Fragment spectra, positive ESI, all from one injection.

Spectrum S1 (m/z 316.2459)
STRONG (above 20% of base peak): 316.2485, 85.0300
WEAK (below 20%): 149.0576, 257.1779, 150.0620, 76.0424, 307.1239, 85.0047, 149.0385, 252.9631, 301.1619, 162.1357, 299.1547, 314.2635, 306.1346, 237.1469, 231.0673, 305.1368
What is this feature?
Ion formula C17H34NO4+; adduct and structure open. This scan alone may not settle the call. RT 4.3 min.

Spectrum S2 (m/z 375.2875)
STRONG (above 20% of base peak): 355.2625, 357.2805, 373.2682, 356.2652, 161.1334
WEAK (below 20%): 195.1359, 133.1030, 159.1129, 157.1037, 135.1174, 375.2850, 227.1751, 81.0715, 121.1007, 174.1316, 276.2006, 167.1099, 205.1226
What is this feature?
Ion formula C24H39O3+; adduct and structure open. RT 4.4 min.

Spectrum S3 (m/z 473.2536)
STRONG (above 20% of base peak): 357.2788 [C21H41O2S+]
WEAK (below 20%): 358.2794, 375.2870 [C24H39O3+], 135.1142, 215.1771 [C16H23+], 359.2833, 121.0988, 135.0806 [C9H11O+], 234.2263, 83.0862 [C6H11+], 439.3554, 81.0732, 149.1291, 376.2864, 151.1051, 357.2077, 131.0839 [C10H11+], 201.1590
Best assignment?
Likely formula C24H40O7S ([M+H]+, ion C24H41O7S+). Likely class: Steroids and steroid derivatives. RT 4.4 min.
Structure candidates for C24H40O7S [M+H]+, most likely first: Chenodeoxycholic acid sulfate, CC(CCC(=O)O)C1CCC2C3C(OS(=O)(=O)O)CC4CC(O)CCC4(C)C3CCC12C: 0.14 | none of these: 0.86

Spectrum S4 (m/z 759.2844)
STRONG (above 20% of base peak): 583.2596, 297.1187, 759.2945, 584.2579, 298.1197, 269.1281 [C16H17N2O2+], 140.0672
WEAK (below 20%): 299.1368, 339.1447, 622.0271, 743.3101, 565.2411, 667.3325, 728.3470, 251.1098 [C10H19O7+], 733.3247, 463.2037, 585.2734
Which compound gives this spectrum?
Likely formula C39H42N4O12 ([M+H]+, ion C39H43N4O12+). This scan alone may not settle the call. RT 4.3 min.

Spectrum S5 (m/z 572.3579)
STRONG (above 20% of base peak): 518.3290 [C33H44NO4+], 337.2477 [C24H33O+], 536.3366 [C33H46NO5+], 554.3463 [C33H48NO6+], 519.3272 [C30H47O7+], 182.0783
WEAK (below 20%): 319.2376 [C24H31+], 537.3388, 213.1624 [C16H21+], 136.0760 [C8H10NO+], 227.1418 [C16H19O+], 551.2050, 555.3621, 165.0513, 199.1499, 279.0855 [C14H15O6+], 293.2234 [C22H29+], 518.2555
Which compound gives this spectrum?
Tentatively Tyr-CA, CC(CCC(=O)NC(Cc1ccc(O)cc1)C(=O)O)C1CCC2C3C(O)CC4CC(O)CCC4(C)C3CC(O)C12C or a related isomer (C33H49NO7, [M+H]+). Likely class: Steroids and steroid derivatives. RT 4.4 min.
Structure candidates for C33H49NO7 [M+H]+, most likely first: Tyr-CA, CC(CCC(=O)NC(Cc1ccc(O)cc1)C(=O)O)C1CCC2C3C(O)CC4CC(O)CCC4(C)C3CC(O)C12C: 0.23 | none of these: 0.77

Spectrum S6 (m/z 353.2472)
STRONG (above 20% of base peak): 353.2455 [C24H33O2+ (precursor)]
WEAK (below 20%): 243.1346 [C16H19O2+], 335.2381 [C24H31O+], 307.2376 [C23H31+], 197.1279, 199.1463 [C15H19+], 171.1151 [C13H15+], 245.1582, 225.1631 [C17H21+], 244.1403, 271.1623, 145.1018 [C11H13+], 297.1832 [C20H25O2+], 109.1014 [C8H13+], 285.1910, 223.1533, 261.1816 [C17H25O2+], 334.1759
Annotation?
Best ion formula, uncertain: C24H33O2+. Possibly formed in the source. RT 4.2 min.

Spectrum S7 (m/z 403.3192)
STRONG (above 20% of base peak): 385.3090 [C26H41O2+], 403.3200 [C26H43O3+ (precursor)], 386.3096
WEAK (below 20%): 367.2977 [C26H39O+], 129.0919 [C7H13O2+], 145.0992 [C11H13+], 201.1601, 349.2863 [C26H37+], 253.1893, 239.1792, 323.2740 [C24H35+], 227.1803 [C17H23+], 133.0985, 147.1143, 387.3166, 281.2213, 171.1175 [C13H15+], 255.2078 [C19H27+]
Identity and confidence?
Tentatively CC(CCC(O)CCO)C1CCC2C3C(O)CC4CC(O)CCC4(C)C3CC(O)C12C or a related isomer (C26H46O5, [M+H-2H2O]+). RT 4.5 min.

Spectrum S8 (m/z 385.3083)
STRONG (above 20% of base peak): 385.3092 [C26H41O2+ (precursor)]
WEAK (below 20%): 121.1013 [C9H13+], 129.0892 [C7H13O2+], 163.1467 [C12H19+], 367.2936, 157.0995 [C12H13+], 181.1554, 95.0858 [C7H11+], 368.2996, 81.0714 [C6H9+], 253.1937 [C19H25+], 144.1017, 247.2048 [C17H27O+], 85.0264 [C4H5O2+], 257.1823, 349.2887 [C26H37+], 187.1437, 145.0936
Which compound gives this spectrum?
Best ion formula, uncertain: C26H41O2+. RT 4.5 min.

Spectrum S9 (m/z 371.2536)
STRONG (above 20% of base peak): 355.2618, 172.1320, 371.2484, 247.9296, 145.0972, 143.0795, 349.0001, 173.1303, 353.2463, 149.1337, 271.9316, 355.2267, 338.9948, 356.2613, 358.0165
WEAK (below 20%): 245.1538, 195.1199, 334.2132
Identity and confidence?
Ion formula C24H35O3+; adduct and structure open. This scan alone may not settle the call. Some main peaks are unassigned, so the spectrum may be mixed. RT 4.2 min.

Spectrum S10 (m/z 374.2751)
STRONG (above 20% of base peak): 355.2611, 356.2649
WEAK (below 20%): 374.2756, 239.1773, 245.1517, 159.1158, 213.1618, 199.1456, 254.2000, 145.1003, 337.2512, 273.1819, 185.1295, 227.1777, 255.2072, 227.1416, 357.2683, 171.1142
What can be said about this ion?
Formula candidates: C22H36N3O2+ (score 0.65, explains 97%). If right, neutral C22H35N3O2, [M+H]+. Assuming C22H36N3O2+: fragments: 273.1819 C18H25O2+, 245.1517 C16H21O2+, 213.1618 C16H21+, 185.1295 C9H17N2O2+, 159.1158 C12H15+, 145.1003 C11H13+. RT 4.5 min.

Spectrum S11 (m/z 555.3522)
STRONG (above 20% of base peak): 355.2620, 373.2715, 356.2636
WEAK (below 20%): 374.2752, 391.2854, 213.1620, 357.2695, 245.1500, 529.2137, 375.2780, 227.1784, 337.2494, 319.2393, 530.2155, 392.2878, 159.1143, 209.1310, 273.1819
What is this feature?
Likely formula C30H50O9 ([M+H]+, ion C30H51O9+). Some main peaks are unassigned, so the spectrum may be mixed. RT 4.5 min.

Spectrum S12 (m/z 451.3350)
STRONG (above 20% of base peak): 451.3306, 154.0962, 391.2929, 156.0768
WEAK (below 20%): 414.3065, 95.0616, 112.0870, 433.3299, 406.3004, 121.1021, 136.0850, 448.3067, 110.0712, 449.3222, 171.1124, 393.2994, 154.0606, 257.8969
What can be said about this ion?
By mass alone: 121.1021 C9H13+, 95.0616 C5H7N2+. RT 4.2 min.

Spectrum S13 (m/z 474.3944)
STRONG (above 20% of base peak): 357.2754 [C24H37O2+], 474.3976 [C30H52NO3+ (precursor)], 358.2797
WEAK (below 20%): 375.2890 [C24H39O3+], 149.1310 [C11H17+], 161.1299, 195.1351 [C12H19O2+], 121.1030, 175.1495 [C13H19+], 147.1138, 215.1792 [C16H23+], 201.1631 [C15H21+], 289.2156 [C19H29O2+], 289.1345, 119.0868, 177.1250, 163.1460, 275.2035
What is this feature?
Best ion formula, uncertain: C30H52NO3+. RT 4.4 min.
Structure candidates for C30H48O3 [M+NH4]+, most likely first: Betulinic Acid, C=C(C)C1CCC2(C(=O)O)CCC3(C)C(CCC4C5(C)CCC(O)C(C)(C)C5CCC43C)C12: 0.26 | none of these: 0.74

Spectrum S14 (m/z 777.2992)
STRONG (above 20% of base peak): 299.1361, 300.1388, 601.2739, 777.2978 [C39H45N4O13+ (precursor)]
WEAK (below 20%): 475.1763, 285.1201, 479.1657, 775.3233, 593.1398 [C29H25N2O12+], 660.0583, 352.0784, 355.0970, 283.1074 [C16H15N2O3+], 622.0428, 301.1163, 416.0767, 213.1075 [C6H17N2O6+], 535.3205
Which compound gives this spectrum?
Best ion formula, uncertain: C39H45N4O13+. This scan alone may not settle the call. RT 4.2 min.

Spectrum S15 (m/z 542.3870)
STRONG (above 20% of base peak): 542.3856 [C30H56NO5S+ (precursor)], 444.4185 [C30H54NO+], 445.4244
WEAK (below 20%): 462.4347, 81.0711 [C6H9+], 523.3279, 446.4249, 177.1637 [C13H21+], 203.1784 [C15H23+], 245.0409, 286.9706, 199.1485, 445.3787, 464.3914 [C29H54NOS+], 540.2919, 280.9486, 287.2708 [C21H35+], 132.1009 [C6H14NO2+]
What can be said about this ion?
Likely formula C30H55NO5S ([M+H]+, ion C30H56NO5S+). This scan alone may not settle the call. RT 4.4 min.

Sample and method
Sample origin: Homo sapiens
Acquired on: impact
Preparation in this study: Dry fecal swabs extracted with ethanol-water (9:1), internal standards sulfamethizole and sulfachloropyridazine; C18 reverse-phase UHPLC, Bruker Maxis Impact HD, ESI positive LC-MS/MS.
Sample metadata: extract: ethanol-water (9:1); clinical group: healthy; time: day 12; method: C18 reverse phase, ESI positive, Maxis Impact HD; material: feces
Title: Malawi Legume Study
Tags: Stool, metabolomics
